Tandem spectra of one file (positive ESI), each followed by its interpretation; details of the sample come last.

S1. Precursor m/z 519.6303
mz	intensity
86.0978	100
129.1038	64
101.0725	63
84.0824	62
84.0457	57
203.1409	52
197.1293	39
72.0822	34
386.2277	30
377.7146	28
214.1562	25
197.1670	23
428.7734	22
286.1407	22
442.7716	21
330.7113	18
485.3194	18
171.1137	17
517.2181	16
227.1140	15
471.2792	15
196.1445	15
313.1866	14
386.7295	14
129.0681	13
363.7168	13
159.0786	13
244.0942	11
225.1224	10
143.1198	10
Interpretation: Fragments with one fitting formula: 143.1198 C7H15N2O+, 101.0725 C4H9N2O+, 86.0978 C5H12N+, 84.0824 C5H10N+, 84.0457 C4H6NO+, 72.0822 C4H10N+. Retention time: 3.2 min.

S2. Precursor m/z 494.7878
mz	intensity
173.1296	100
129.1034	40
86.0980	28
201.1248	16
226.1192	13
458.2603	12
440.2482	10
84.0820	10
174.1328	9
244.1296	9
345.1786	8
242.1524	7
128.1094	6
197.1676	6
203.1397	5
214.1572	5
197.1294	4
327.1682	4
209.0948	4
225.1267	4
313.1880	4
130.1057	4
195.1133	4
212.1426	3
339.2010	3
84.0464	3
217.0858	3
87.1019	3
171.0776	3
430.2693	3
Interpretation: Fragments with one fitting formula: 86.0980 C5H12N+, 84.0820 C5H10N+. Retention time: 3.3 min.

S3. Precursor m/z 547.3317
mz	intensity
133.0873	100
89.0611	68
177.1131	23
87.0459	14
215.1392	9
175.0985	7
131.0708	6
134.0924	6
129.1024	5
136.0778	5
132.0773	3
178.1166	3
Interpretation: Likely dodecaethylene glycol, OCCOCCOCCOCCOCCOCCOCCOCCOCCOCCOCCOCCO (C24H50O13, [M+H]+). Likely class: Organooxygen compounds. (p = 0.82). Retention time: 3.3 min.
Ranked candidates for C24H50O13 [M+H]+: dodecaethylene glycol, OCCOCCOCCOCCOCCOCCOCCOCCOCCOCCOCCOCCO, p=0.82 | none of these, p=0.18
Peaks: 87.0459 C4H7O2+ | 89.0611 C4H9O2+ from *CCOCCO | 131.0708 C6H11O3+ | 175.0985 C8H15O4+ | 177.1131 C8H17O4+ from *CCOCCOCCOCCO

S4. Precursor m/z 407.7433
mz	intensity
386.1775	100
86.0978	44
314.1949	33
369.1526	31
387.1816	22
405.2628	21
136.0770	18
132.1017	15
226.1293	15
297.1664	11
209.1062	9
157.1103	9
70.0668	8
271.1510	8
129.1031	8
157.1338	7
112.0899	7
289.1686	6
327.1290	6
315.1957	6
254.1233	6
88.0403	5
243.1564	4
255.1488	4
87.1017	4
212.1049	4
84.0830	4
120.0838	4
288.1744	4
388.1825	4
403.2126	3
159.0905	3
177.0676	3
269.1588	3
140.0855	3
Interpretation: Fragments with one fitting formula: 86.0978 C5H12N+, 70.0668 C4H8N+. Retention time: 3.4 min.

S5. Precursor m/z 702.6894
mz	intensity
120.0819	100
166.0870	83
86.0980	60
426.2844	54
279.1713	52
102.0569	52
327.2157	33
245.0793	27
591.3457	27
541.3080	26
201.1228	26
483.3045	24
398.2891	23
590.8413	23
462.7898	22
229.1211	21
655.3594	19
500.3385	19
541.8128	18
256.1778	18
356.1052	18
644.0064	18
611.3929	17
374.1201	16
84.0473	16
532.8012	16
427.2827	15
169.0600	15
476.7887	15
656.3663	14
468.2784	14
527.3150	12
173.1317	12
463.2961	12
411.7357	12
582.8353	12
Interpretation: Fragments with one fitting formula: 120.0819 C8H10N+, 102.0569 C4H8NO2+, 86.0980 C5H12N+. Retention time: 3.5 min.

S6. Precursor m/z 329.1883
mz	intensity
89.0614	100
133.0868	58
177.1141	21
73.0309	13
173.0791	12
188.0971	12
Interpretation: Ion C19H25N2O3+, likely [M+H]+ of C19H24N2O3; structure open. This scan alone may not settle the call. (p = 0.72). Retention time: 3.5 min.

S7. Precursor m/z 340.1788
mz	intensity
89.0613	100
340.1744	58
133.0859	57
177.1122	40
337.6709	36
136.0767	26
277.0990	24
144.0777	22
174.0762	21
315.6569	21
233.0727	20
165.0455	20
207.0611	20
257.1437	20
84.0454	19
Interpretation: Fragments with one fitting formula: 89.0613 C4H9O2+, 84.0454 C4H6NO+. Retention time: 3.5 min.

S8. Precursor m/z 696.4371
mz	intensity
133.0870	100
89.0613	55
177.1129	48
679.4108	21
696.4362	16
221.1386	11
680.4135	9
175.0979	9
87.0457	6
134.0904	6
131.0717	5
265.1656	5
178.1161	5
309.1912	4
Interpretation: Likely HO-PEG15-OH, OCCOCCOCCOCCOCCOCCOCCOCCOCCOCCOCCOCCOCCOCCOCCO (C30H62O16, [M+NH4]+). Likely class: Organooxygen compounds. (p = 0.76). Retention time: 3.6 min.
Ranked candidates for C30H62O16 [M+NH4]+: HO-PEG15-OH, OCCOCCOCCOCCOCCOCCOCCOCCOCCOCCOCCOCCOCCOCCOCCO, p=0.76 | none of these, p=0.24
Peaks: 87.0457 C4H7O2+ | 89.0613 C4H9O2+ from *CCOCCO | 131.0717 C6H11O3+ | 175.0979 C8H15O4+ | 177.1129 C8H17O4+ from *CCOCCOCCOCCO | 221.1386 C10H21O5+ from *CCOCCOCCOCCOCCO | 265.1656 C12H25O6+ from *CCOCCOCCOCCOCCOCCO | 309.1912 C14H29O7+ from *CCOCCOCCOCCOCCOCCOCCO | 696.4362 precursor

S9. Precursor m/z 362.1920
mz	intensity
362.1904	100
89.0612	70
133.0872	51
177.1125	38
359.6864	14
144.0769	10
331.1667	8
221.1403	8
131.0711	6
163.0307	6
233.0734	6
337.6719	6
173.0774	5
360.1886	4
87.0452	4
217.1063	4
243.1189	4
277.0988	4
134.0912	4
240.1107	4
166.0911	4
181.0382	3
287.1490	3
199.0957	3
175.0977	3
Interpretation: Fragments with one fitting formula: 144.0769 C5H10N3O2+, 89.0612 C4H9O2+, 87.0452 C4H7O2+. Retention time: 3.6 min.

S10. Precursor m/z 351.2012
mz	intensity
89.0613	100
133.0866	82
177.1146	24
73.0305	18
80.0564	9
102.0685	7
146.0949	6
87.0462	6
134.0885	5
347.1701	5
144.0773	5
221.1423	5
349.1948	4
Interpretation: Fragments with one fitting formula: 89.0613 C4H9O2+. Ranked ion formulas (unconfirmed): C16H31O8+ 0.36. Retention time: 3.6 min.

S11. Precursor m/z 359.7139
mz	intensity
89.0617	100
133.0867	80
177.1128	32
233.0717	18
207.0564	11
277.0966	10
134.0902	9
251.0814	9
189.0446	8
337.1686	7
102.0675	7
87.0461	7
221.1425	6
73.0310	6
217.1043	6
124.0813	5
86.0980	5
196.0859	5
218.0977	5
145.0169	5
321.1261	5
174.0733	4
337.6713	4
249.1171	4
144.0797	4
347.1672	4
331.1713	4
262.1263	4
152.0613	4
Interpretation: Fragments with one fitting formula: 89.0617 C4H9O2+, 86.0980 C5H12N+. Retention time: 3.6 min.

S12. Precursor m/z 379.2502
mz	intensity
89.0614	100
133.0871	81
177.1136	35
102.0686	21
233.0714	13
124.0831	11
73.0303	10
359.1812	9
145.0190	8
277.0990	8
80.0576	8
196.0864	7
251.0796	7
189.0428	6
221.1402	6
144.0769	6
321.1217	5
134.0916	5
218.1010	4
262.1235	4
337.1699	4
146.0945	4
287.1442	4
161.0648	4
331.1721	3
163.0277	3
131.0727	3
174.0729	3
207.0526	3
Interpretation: Ion formula probably C22H35O5+. This scan alone may not settle the call. (p = 0.72). Retention time: 3.6 min.

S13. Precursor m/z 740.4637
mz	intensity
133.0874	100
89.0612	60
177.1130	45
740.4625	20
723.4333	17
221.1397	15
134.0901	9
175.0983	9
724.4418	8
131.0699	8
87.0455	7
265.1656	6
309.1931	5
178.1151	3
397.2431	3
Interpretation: [M+NH4]+ of C32H66O17; best candidate, uncertain: HO-PEG16-OH, OCCOCCOCCOCCOCCOCCOCCOCCOCCOCCOCCOCCOCCOCCOCCOCCO. Likely class: Organooxygen compounds. (p = 0.69). Retention time: 3.7 min.
Ranked candidates for C32H66O17 [M+NH4]+: HO-PEG16-OH, OCCOCCOCCOCCOCCOCCOCCOCCOCCOCCOCCOCCOCCOCCOCCOCCO, p=0.69 | none of these, p=0.31
Peaks: 87.0455 C4H7O2+ | 89.0612 C4H9O2+ | 175.0983 C8H15O4+ | 177.1130 C8H17O4+ | 221.1397 C10H21O5+ | 265.1656 C12H25O6+ | 309.1931 C14H29O7+ | 724.4418 C31H66NO17+ (CH4 lost) | 740.4625 precursor

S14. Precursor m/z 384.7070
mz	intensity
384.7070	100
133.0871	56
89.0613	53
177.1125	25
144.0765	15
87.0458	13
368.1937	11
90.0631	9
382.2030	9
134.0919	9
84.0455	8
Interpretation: Fragments with one fitting formula: 89.0613 C4H9O2+, 87.0458 C4H7O2+, 84.0455 C4H6NO+. Retention time: 3.7 min.

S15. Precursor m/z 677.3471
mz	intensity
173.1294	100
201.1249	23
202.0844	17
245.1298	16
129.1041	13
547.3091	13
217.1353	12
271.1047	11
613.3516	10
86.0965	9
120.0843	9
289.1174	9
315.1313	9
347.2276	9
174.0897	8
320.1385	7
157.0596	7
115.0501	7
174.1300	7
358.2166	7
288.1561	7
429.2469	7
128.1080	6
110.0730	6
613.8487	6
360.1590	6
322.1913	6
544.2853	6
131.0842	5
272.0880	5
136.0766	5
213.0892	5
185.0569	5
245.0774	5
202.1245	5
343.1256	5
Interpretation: Ion formula probably C27H49N8O12+. (p = 0.55). Retention time: 3.7 min.
Peaks: 86.0965 C5H12N+ | 110.0730 C5H8N3+ | 128.1080 C7H14NO+ | 129.1041 C6H13N2O+ | 136.0766 C8H10NO+ | 173.1294 C8H17N2O2+ | 174.0897 C6H12N3O3+ | 185.0569 C7H9N2O4+ | 201.1249 C9H17N2O3+ | 202.1245 C13H16NO+ | 217.1353 C13H17N2O+ | 245.1298 C14H17N2O2+ | 322.1913 C15H24N5O3+ | 347.2276 C22H27N4+ | 544.2853 C20H42N5O12+ (C7H7N3 lost)

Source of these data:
Sample origin: Homo sapiens
Acquired on: maXis
Preparation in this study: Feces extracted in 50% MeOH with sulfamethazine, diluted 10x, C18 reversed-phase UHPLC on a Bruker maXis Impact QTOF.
Material: feces
Clinical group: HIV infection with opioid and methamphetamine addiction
Method: C18 RP-UHPLC, Bruker maXis Impact
Extract: 50% methanol
Treatment: with buffer
Title: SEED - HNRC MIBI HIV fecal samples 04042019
